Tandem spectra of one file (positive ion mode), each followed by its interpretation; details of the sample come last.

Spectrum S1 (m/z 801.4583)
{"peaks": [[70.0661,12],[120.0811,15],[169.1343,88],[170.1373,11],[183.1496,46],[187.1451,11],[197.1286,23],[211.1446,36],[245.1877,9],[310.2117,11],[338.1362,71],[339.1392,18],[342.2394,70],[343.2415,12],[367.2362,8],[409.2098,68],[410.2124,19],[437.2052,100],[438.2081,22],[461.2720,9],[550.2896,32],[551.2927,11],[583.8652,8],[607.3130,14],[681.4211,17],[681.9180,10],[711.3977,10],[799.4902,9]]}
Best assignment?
By mass alone: 169.1343 C9H17N2O+, 120.0811 C8H10N+, 70.0661 C4H8N+. Eluted at 303 s.

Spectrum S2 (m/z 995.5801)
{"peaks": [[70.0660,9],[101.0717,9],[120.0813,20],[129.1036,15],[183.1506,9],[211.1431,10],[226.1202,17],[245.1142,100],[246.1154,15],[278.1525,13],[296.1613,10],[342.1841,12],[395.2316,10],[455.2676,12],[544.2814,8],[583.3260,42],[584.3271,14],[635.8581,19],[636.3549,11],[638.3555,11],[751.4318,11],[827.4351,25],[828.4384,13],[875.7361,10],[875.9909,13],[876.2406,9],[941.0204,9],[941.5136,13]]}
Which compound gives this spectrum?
By mass alone: 120.0813 C8H10N+, 101.0717 C4H9N2O+, 70.0660 C4H8N+. Possible markers: 120.0813 (phenylalanine immonium). Eluted at 301 s.

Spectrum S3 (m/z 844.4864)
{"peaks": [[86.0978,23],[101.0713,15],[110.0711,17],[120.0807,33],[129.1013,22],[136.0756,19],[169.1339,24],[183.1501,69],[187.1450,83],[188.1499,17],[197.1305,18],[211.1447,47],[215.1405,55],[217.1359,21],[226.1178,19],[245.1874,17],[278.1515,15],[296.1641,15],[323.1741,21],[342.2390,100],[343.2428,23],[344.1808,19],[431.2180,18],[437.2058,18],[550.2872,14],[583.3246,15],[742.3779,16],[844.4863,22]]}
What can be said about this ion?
By mass alone: 120.0807 C8H10N+, 110.0711 C5H8N3+, 101.0713 C4H9N2O+. Possible markers: 120.0807 (phenylalanine immonium), 110.0711 (histidine immonium). Eluted at 306 s.

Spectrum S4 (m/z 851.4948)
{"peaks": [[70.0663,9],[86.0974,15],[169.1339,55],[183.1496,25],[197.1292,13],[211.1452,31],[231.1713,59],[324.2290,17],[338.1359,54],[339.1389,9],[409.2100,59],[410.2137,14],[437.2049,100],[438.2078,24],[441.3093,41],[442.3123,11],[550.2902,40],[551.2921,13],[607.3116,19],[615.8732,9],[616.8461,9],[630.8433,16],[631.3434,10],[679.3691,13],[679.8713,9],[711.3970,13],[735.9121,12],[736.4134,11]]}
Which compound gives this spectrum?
By mass alone: 169.1339 C9H17N2O+, 86.0974 C5H12N+. Possible markers: 86.0974 (leucine or isoleucine immonium). Eluted at 307 s.

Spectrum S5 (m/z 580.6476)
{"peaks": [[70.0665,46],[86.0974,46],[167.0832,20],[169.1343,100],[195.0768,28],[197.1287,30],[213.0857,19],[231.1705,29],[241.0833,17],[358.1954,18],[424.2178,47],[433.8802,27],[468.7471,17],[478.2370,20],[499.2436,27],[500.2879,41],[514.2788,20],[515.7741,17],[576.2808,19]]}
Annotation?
By mass alone: 169.1343 C9H17N2O+, 86.0974 C5H12N+. Possible markers: 86.0974 (leucine or isoleucine immonium). Eluted at 307 s.

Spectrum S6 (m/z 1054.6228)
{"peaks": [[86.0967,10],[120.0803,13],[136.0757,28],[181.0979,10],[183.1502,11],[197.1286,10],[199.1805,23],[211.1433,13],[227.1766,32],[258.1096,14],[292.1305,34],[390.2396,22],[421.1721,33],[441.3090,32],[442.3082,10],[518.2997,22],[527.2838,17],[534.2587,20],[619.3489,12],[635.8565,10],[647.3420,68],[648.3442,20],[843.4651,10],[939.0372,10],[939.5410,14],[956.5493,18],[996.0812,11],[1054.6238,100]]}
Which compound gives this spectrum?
By mass alone: 120.0803 C8H10N+, 86.0967 C5H12N+. Possible markers: 120.0803 (phenylalanine immonium). Eluted at 305 s.

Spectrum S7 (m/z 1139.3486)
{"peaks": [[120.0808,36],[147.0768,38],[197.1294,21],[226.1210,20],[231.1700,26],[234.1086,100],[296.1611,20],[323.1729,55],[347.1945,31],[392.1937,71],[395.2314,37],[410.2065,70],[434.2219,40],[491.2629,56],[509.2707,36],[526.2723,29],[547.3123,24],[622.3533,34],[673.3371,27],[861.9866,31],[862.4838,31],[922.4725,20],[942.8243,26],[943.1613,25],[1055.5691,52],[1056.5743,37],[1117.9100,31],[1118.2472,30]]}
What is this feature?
By mass alone: 120.0808 C8H10N+. Possible markers: 120.0808 (phenylalanine immonium). Eluted at 309 s.

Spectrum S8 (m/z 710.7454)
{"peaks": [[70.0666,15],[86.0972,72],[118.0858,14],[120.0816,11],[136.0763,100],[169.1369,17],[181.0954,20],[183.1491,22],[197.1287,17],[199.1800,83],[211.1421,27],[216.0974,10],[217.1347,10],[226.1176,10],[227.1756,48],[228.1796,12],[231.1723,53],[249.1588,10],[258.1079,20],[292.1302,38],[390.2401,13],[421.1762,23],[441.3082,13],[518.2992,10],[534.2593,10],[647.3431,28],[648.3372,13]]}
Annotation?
By mass alone: 136.0763 C8H10NO+, 120.0816 C8H10N+, 118.0858 C5H12NO2+, 86.0972 C5H12N+. Possible markers: 136.0763 (tyrosine immonium), 86.0972 (leucine or isoleucine immonium). Eluted at 304 s.

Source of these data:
Source given for the study: food fermentation metagenome
MS platform: maXis
Preparation in this study: Standard ethanol extraction; C18 reversed-phase UHPLC on a Bruker maXis Impact, positive polarity LC-MS/MS.
Food category: Cheese_blend_of_milks_soft_bloomy
Extract: ethanol
Method: C18 RP-UHPLC, positive, maXis Impact
Material: bloomy cheese
Title: GFOP - Food - Plate7 cheese
Repository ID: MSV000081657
